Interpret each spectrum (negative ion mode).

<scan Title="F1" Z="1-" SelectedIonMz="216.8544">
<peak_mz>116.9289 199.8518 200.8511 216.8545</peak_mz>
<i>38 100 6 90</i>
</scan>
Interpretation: Reads as inorganic or metal-containing ion. RT 308 s. Energy setting: 30.

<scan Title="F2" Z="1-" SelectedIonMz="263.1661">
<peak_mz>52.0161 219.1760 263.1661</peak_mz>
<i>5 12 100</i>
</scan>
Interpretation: Ion formula C16H23O3-; adduct and structure open. This scan alone may not settle the call. RT 305 s. Energy setting: 30.
Chance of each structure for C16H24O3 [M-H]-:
2-(3,5-ditert-butyl-4-hydroxyphenyl)acetic acid, CC(C)(C)c1cc(CC(=O)O)cc(C(C)(C)C)c1O: 0.21
none of these: 0.79
Peak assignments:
219.1760 C15H23O-
263.1661 C16H23O3- precursor

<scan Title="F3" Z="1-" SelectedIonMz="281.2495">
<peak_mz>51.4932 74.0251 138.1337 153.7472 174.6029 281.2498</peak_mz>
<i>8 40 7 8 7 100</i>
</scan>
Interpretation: Ion formula C18H33O2-; adduct and structure open. This scan alone may not settle the call. RT 303 s. Energy setting: 30.

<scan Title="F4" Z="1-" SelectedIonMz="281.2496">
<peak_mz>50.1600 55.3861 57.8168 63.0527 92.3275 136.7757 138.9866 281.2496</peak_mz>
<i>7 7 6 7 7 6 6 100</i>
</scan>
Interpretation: Ion formula C18H33O2-; adduct and structure open. This scan alone may not settle the call. RT 312 s. Energy setting: 30.

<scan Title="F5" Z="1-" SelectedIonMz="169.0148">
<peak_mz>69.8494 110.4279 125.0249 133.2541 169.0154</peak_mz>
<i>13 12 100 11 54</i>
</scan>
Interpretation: Likely formula C7H6O5 ([M-H]-, ion C7H5O5-). This scan alone may not settle the call. RT 301 s. Energy setting: 30.
Chance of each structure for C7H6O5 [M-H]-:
Phloroglucinol carboxylic acid, O=C(O)c1c(O)cc(O)cc1O: 0.30
Gallic acid, O=C(O)c1cc(O)c(O)c(O)c1: 0.12
2-methyl-4,6-dioxopyran-3-carboxylic acid, CC1=C(C(=O)O)C(=O)CC(=O)O1: 0.03
none of these: 0.55
Peak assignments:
125.0249 C6H5O3-
169.0154 C7H5O5- precursor

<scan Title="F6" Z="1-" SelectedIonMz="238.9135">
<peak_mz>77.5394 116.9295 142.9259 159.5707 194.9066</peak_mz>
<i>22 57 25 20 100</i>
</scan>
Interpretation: Reads as inorganic or metal-containing ion. This scan alone may not settle the call. RT 304 s. Energy setting: 30.

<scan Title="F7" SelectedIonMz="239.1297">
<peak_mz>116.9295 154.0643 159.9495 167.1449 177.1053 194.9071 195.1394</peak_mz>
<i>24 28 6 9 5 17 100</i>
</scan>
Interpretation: Likely formula C13H20O4 ([M-H]-, ion C13H19O4-). This scan alone may not settle the call. RT 307 s. Energy setting: 30.
Peak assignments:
154.0643 C8H10O3-•
167.1449 C11H19O-
195.1394 C12H19O2-

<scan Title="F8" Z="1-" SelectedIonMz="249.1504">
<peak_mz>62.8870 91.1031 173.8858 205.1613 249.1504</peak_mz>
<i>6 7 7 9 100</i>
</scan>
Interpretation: Ion formula C15H21O3-; adduct and structure open. RT 304 s. Energy setting: 30.

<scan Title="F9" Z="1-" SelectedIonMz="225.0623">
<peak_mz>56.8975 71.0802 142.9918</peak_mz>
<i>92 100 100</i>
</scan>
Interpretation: Best ion formula, uncertain: C7H13O8-. Some main peaks are unassigned, so the spectrum may be mixed. RT 307 s. Energy setting: 30.

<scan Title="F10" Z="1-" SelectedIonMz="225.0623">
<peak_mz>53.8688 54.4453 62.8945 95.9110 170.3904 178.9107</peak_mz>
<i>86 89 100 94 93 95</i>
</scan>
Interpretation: Best ion formula, uncertain: C7H13O8-. Some main peaks are unassigned, so the spectrum may be mixed. RT 303 s. Energy setting: 30.

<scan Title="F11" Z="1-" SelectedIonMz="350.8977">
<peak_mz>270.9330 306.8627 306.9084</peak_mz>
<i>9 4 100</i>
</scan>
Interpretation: Ion formula C13H5Cl4O3-; adduct and structure open. What was isolated is the M+2 isotope of that ion. RT 302 s. Energy setting: 30.

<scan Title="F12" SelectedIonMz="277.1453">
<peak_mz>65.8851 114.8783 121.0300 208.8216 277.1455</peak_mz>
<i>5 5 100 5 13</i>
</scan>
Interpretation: Likely formula C16H22O4 ([M-H]-, ion C16H21O4-). RT 304 s. Energy setting: 30.
Peak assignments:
121.0300 C7H5O2-
277.1455 C16H21O4- precursor

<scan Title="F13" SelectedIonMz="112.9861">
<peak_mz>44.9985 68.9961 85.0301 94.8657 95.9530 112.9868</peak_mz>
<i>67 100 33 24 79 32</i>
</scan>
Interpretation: [M-H]- of C2HF3O2; best candidate, uncertain: Trifluoroacetic acid, O=C(O)C(F)(F)F. Some main peaks are unassigned, so the spectrum may be mixed. The spectrum may be mixed. RT 313 s. Energy setting: 30.

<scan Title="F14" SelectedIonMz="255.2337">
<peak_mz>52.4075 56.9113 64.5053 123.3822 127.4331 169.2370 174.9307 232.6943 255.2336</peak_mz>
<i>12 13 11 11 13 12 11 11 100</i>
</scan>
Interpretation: Best ion formula, uncertain: C16H31O2-. This scan alone may not settle the call. The spectrum may be mixed. RT 309 s. Energy setting: 30.

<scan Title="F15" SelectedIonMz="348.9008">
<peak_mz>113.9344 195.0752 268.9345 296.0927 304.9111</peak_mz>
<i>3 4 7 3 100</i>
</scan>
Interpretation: Likely formula C13H6Cl4O3 ([M-H]-, ion C13H5Cl4O3-). RT 302 s. Energy setting: 30.
Chance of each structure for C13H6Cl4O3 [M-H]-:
4,5-dichloro-2-(3,4-dichlorophenoxy)benzoic acid, O=C(O)c1cc(Cl)c(Cl)cc1Oc1ccc(Cl)c(Cl)c1: 0.12
none of these: 0.88
Peak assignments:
268.9345 C12H4Cl3O-
304.9111 C12H5Cl4O-

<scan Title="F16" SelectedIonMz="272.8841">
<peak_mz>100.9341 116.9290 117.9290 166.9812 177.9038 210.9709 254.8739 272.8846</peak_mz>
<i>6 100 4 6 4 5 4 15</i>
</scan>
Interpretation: Reads as inorganic or metal-containing ion. The spectrum may be mixed. RT 305 s. Energy setting: 30.

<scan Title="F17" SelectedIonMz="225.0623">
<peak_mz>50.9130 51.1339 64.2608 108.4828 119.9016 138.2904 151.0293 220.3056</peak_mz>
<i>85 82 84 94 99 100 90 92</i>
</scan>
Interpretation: Best ion formula, uncertain: C7H13O8-. Some main peaks are unassigned, so the spectrum may be mixed. RT 312 s. Energy setting: 30.

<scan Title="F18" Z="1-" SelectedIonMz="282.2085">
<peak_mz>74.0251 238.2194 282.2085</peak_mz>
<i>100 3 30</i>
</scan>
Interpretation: A weak lead: FA 14:1 amide of glycine, C16H29NO3, [M-H]-. RT 303 s. Energy setting: 30.
Peak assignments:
74.0251 C2H4NO2-
282.2085 C16H28NO3- precursor

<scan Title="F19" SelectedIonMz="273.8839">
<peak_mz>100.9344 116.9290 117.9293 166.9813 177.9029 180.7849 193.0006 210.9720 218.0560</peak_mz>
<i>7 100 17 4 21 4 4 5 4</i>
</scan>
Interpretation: Reads as inorganic or metal-containing ion. The spectrum may be mixed. RT 310 s. Energy setting: 30.

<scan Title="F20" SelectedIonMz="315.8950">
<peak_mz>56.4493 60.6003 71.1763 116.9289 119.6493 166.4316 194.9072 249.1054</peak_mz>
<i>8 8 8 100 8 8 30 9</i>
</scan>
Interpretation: Reads as inorganic or metal-containing ion. This scan alone may not settle the call. RT 308 s. Energy setting: 30.

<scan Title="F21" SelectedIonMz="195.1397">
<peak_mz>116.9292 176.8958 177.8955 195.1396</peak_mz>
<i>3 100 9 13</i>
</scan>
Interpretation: Ion formula C12H19O2-; adduct and structure open. Possibly formed in the source. The spectrum may be mixed. RT 308 s. Energy setting: 30.

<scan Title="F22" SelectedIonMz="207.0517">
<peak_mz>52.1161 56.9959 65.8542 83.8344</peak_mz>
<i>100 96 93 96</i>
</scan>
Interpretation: Ion formula C7H11O7-; adduct and structure open. This scan alone may not settle the call. Some main peaks are unassigned, so the spectrum may be mixed. RT 308 s. Energy setting: 30.

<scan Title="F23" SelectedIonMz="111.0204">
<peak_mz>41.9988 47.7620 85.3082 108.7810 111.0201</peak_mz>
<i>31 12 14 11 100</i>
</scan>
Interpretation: Ion formula C4H3N2O2-; adduct and structure open. This scan alone may not settle the call. RT 306 s. Energy setting: 30.

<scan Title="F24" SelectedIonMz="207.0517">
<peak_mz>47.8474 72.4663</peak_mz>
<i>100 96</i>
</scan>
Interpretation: Ion formula C7H11O7-; adduct and structure open. This scan alone may not settle the call. Some main peaks are unassigned, so the spectrum may be mixed. RT 300 s. Energy setting: 30.

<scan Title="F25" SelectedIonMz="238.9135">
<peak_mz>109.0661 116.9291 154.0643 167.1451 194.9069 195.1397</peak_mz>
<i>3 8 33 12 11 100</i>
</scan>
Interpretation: Reads as inorganic or metal-containing ion. This scan alone may not settle the call. The spectrum may be mixed. RT 309 s. Energy setting: 30.

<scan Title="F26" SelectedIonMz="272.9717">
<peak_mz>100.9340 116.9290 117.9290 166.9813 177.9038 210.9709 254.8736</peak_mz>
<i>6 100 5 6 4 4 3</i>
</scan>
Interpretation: Reads as inorganic or metal-containing ion. The spectrum may be mixed. RT 304 s. Energy setting: 30.

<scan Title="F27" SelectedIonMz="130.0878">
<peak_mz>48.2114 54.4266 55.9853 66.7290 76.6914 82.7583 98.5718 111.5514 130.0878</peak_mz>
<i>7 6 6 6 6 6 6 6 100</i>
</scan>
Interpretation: Ion formula C6H12NO2-; adduct and structure open. This scan alone may not settle the call. RT 308 s. Energy setting: 30.

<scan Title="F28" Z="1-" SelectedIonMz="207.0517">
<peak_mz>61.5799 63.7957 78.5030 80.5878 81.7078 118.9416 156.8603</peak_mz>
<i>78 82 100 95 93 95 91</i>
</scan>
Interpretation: Ion formula C7H11O7-; adduct and structure open. This scan alone may not settle the call. Some main peaks are unassigned, so the spectrum may be mixed. RT 304 s. Energy setting: 30.

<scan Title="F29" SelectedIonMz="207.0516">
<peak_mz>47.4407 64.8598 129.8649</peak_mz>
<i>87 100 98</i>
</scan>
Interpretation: Ion formula C7H11O7-; adduct and structure open. This scan alone may not settle the call. Some main peaks are unassigned, so the spectrum may be mixed. RT 313 s. Energy setting: 30.

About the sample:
Acquired on: Thermo Orbitrap Exploris 120
Sample metadata: material: sterilized milk culture; treatment: thermophilic isolate inoculated, 55 C for 48 hours; group: thermophile; method: negative ion mode; strain: isolate DR1; chromatography: Reversed phase; ACQUITY UPLC HSS T3 (150 x 2.1mm,1.8um)
Project: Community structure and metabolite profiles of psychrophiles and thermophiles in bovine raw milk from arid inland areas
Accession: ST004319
